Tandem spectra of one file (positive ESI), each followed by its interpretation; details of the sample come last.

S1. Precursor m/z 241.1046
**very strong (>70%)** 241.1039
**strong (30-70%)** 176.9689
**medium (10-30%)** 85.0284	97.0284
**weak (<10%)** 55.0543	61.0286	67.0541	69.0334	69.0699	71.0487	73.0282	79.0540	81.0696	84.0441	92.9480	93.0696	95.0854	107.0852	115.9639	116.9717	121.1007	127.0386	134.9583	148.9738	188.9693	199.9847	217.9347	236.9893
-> By mass alone: 121.1007 C9H13+, 95.0854 C7H11+, 85.0284 C4H5O2+, 84.0441 C4H6NO+, 81.0696 C6H9+, 79.0540 C6H7+, 73.0282 C3H5O2+, 71.0487 C4H7O+, 69.0699 C5H9+, 69.0334 C4H5O+, 67.0541 C5H7+, 61.0286 C2H5O2+, 55.0543 C4H7+. Retention time: 5.6 min.

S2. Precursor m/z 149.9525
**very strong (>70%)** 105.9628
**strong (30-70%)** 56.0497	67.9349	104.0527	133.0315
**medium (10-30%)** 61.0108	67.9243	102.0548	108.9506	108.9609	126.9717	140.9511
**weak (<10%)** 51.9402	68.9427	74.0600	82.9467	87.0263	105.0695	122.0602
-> Reads as inorganic or metal-containing ion. A better scan would help confirm this. Retention time: 5.7 min.

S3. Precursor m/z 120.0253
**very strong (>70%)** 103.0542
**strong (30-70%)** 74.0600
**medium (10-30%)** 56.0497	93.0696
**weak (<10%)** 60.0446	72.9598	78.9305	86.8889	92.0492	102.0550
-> No confident match or formula. Retention time: 5.7 min.

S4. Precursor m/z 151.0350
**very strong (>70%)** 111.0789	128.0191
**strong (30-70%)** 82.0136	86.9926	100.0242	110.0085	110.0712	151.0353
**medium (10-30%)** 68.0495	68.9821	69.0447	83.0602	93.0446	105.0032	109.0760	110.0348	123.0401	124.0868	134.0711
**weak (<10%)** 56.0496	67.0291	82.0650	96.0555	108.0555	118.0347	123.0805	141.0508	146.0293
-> Likely magnesium adduct ion: MgC5H7N2O2+. A better scan would help confirm this. Retention time: 5.6 min.

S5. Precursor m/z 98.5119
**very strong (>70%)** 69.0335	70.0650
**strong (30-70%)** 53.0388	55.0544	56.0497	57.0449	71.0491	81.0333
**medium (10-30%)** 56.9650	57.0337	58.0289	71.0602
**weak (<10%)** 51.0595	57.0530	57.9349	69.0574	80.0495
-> No annotation. Retention time: 5.7 min.

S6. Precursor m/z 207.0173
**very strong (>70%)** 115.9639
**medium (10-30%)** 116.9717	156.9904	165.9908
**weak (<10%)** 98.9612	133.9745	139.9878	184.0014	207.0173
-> Reads as inorganic or metal-containing ion. Retention time: 5.7 min.

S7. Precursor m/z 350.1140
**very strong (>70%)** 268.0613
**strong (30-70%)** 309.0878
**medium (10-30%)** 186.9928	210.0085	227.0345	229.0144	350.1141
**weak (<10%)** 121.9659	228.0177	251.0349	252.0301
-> Ranked ion formulas (unconfirmed): C14H21N3NaO4S+, score 0.09. Retention time: 5.6 min.

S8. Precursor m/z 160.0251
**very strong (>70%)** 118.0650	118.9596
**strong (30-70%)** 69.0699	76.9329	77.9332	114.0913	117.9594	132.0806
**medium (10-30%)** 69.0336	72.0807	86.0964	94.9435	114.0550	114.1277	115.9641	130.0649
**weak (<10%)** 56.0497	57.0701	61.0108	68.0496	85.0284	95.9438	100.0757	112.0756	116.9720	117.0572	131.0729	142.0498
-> By mass alone: 85.0284 C4H5O2+, 56.0497 C3H6N+. Retention time: 5.7 min.

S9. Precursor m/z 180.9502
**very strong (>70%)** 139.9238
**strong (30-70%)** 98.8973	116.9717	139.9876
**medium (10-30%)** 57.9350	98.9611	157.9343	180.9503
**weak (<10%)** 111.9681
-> Reads as inorganic or metal-containing ion. Retention time: 5.7 min.

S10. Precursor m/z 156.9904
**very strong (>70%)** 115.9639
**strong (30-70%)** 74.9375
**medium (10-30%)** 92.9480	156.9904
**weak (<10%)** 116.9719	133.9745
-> Reads as inorganic or metal-containing ion. Retention time: 5.6 min.

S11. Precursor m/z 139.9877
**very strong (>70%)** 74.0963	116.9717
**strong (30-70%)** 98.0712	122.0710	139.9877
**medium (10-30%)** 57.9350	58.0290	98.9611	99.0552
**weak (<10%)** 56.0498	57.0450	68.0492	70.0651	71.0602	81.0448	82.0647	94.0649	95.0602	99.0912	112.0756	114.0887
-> Reads as inorganic or metal-containing ion. A better scan would help confirm this. Retention time: 5.6 min.

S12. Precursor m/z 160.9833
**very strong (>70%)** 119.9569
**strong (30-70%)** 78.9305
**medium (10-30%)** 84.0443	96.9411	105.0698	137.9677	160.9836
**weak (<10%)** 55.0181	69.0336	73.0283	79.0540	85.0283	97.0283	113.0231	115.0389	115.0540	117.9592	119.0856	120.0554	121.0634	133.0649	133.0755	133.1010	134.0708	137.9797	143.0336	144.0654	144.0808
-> Reads as inorganic or metal-containing ion. Retention time: 5.7 min.

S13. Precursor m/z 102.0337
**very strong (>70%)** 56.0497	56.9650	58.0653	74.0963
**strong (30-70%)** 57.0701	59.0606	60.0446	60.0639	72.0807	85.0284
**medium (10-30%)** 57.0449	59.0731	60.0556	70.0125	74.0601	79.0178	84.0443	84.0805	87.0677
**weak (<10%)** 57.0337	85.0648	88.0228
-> No confident match or formula. Retention time: 5.6 min.

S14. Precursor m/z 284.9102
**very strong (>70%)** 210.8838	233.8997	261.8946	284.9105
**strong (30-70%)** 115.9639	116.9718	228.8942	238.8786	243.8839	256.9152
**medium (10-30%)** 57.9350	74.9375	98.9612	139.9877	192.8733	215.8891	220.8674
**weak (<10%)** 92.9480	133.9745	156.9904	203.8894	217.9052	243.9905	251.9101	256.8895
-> Reads as inorganic or metal-containing ion. Retention time: 5.6 min.

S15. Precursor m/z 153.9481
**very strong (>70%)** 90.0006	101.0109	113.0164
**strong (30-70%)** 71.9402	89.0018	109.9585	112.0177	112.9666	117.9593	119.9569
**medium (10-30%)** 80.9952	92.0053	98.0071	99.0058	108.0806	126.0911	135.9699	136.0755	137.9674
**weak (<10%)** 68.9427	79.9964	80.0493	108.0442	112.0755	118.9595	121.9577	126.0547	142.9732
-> Mass differences fit CO2 to 109.9585. Retention time: 5.7 min.

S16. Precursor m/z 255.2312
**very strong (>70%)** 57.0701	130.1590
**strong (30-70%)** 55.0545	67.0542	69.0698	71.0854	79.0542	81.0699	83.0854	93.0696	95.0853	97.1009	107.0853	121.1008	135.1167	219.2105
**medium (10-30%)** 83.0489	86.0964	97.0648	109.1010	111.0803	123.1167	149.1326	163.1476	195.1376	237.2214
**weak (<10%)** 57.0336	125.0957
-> Mass differences fit H2O to 237.2214, 2 H2O to 219.2105. By mass alone: 125.0957 C8H13O+, 123.1167 C9H15+, 111.0803 C7H11O+, 109.1010 C8H13+, 97.1009 C7H13+, 97.0648 C6H9O+, 95.0853 C7H11+, 83.0854 C6H11+, 83.0489 C5H7O+, 81.0699 C6H9+, 71.0854 C5H11+, 69.0698 C5H9+, 67.0542 C5H7+, 57.0701 C4H9+, 57.0336 C3H5O+, 55.0545 C4H7+. Retention time: 5.6 min.

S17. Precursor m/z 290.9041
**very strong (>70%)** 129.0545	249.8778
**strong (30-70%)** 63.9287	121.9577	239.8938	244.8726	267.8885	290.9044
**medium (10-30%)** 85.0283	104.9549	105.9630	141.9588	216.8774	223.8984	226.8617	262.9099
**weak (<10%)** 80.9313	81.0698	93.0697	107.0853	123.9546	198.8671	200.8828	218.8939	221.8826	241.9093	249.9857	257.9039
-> Reads as inorganic or metal-containing ion. Retention time: 5.7 min.

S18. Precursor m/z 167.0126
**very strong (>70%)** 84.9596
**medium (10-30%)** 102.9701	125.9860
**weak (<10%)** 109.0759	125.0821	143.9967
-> Reads as inorganic or metal-containing ion. Retention time: 5.6 min.

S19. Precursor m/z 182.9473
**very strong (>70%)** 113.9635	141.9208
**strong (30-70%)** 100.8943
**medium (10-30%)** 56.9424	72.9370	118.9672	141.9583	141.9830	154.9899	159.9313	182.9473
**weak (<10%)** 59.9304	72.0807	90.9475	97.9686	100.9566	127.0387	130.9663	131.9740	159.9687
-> Reads as inorganic or metal-containing ion. Retention time: 5.7 min.

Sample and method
Sample origin: Mus musculus
Mass spectrometer: Q Exactive
This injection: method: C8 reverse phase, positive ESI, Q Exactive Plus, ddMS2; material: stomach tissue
Dataset: Mice GIMap Stomach Positive
Repository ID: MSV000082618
